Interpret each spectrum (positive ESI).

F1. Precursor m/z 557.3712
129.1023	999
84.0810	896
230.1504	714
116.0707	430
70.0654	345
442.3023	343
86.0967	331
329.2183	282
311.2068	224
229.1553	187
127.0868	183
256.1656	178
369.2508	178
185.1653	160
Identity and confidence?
Low-mass fragments fit 129.1023 C6H13N2O+, 127.0868 C6H11N2O+, 116.0707 C5H10NO2+, 86.0967 C5H12N+, 84.0810 C5H10N+, 70.0654 C4H8N+. No formula scored well. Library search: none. RT = 2.4 min

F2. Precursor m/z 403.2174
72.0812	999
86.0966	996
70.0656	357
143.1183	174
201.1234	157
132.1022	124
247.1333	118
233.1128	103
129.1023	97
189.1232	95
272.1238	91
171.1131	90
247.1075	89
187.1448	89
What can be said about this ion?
Low-mass fragments fit 171.1131 C8H15N2O2+, 143.1183 C7H15N2O+, 132.1022 C6H14NO2+, 129.1023 C6H13N2O+, 86.0966 C5H12N+, 72.0812 C4H10N+, 70.0656 C4H8N+. No formula scored well. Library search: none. RT = 3.1 min

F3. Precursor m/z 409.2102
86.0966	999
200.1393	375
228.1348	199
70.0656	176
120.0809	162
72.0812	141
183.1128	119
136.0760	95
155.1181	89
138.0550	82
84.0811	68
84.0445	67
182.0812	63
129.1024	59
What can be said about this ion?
Tentatively Asn-Ile-Tyr, CCC(C)C(NC(=O)C(N)CC(N)=O)C(=O)NC(Cc1ccc(O)cc1)C(=O)O or a related isomer (C19H28N4O6, [M+H]+). Class: Polypeptides. RT = 3.6 min.
Candidates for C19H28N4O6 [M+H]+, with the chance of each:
Asn-Ile-Tyr, CCC(C)C(NC(=O)C(N)CC(N)=O)C(=O)NC(Cc1ccc(O)cc1)C(=O)O 0.17
Asn-Leu-Tyr, CC(C)CC(NC(=O)C(N)CC(N)=O)C(=O)NC(Cc1ccc(O)cc1)C(=O)O 0.04
Ile-Asn-Tyr, CCC(C)C(N)C(=O)NC(CC(N)=O)C(=O)NC(Cc1ccc(O)cc1)C(=O)O 0.04
something else 0.75
Assigned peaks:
70.0656: C4H8N+
72.0812: C4H10N+
84.0445: C4H6NO+
84.0811: C5H10N+
86.0966: C5H12N+
120.0809: C8H10N+
129.1024: C6H13N2O+
136.0760: C8H10NO+
138.0550: C7H8NO2+
155.1181: C8H15N2O+
182.0812: C9H12NO3+
183.1128: C9H15N2O2+
200.1393: C9H18N3O2+
228.1348: C10H18N3O3+

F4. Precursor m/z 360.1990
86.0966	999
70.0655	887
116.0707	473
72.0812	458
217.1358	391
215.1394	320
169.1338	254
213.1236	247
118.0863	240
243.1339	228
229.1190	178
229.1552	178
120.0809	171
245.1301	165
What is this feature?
Low-mass fragments fit 169.1338 C9H17N2O+, 120.0809 C8H10N+, 118.0863 C5H12NO2+, 116.0707 C5H10NO2+, 86.0966 C5H12N+, 72.0812 C4H10N+, 70.0655 C4H8N+. No formula scored well. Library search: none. RT = 3.6 min

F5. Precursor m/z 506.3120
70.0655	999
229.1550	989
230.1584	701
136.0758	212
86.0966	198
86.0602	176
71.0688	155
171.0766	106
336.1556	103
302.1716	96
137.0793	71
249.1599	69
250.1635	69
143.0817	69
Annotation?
Low-mass fragments fit 171.0766 C7H11N2O3+, 143.0817 C6H11N2O2+, 136.0758 C8H10NO+, 86.0966 C5H12N+, 86.0602 C4H8NO+, 70.0655 C4H8N+. No formula scored well. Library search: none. RT = 5.6 min

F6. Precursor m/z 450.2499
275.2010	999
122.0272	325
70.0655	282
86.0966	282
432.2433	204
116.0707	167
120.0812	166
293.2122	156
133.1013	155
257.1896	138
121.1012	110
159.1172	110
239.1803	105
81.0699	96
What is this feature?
Low-mass fragments fit 159.1172 C12H15+, 133.1013 C10H13+, 121.1012 C9H13+, 120.0812 C8H10N+, 116.0707 C5H10NO2+, 86.0966 C5H12N+, 81.0699 C6H9+, 70.0655 C4H8N+. No formula scored well. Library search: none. RT = 6.4 min

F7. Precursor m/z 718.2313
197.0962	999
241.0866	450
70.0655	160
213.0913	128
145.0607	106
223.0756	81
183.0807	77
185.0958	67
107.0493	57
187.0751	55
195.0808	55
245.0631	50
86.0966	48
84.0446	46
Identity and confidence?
Low-mass fragments fit 145.0607 C5H9N2O3+, 107.0493 C7H7O+, 70.0655 C4H8N+. No formula scored well. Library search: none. RT = 6.5 min

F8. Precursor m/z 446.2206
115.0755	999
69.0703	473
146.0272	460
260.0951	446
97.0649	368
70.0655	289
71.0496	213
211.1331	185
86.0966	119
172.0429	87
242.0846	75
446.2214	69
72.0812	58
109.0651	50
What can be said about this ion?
Ion formula probably C21H36NO7S+. RT = 6.7 min.
Assigned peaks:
69.0703: C5H9+
70.0655: C4H8N+
71.0496: C4H7O+
72.0812: C4H10N+
86.0966: C5H12N+
97.0649: C6H9O+
109.0651: C7H9O+
115.0755: C6H11O2+
146.0272: C5H8NO2S+
172.0429: C7H10NO2S+
211.1331: C12H19O3+
242.0846: C11H16NO3S+
260.0951: C11H18NO4S+
446.2214: C21H36NO7S+ precursor

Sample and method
Organism or sample type: Bacteroides thetaiotaomicron
Mass spectrometer: Q Exactive
Study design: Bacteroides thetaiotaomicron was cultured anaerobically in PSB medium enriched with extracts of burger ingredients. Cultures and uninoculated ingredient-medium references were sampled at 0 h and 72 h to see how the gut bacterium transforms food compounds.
Sample: extract: C18 SPE, methanol-water (1:1); time: 72 h; medium: PSB; strain: VPI-5482; method: C18 reverse phase, positive mode, Q Exactive; treatment: Lettuce extract
Project: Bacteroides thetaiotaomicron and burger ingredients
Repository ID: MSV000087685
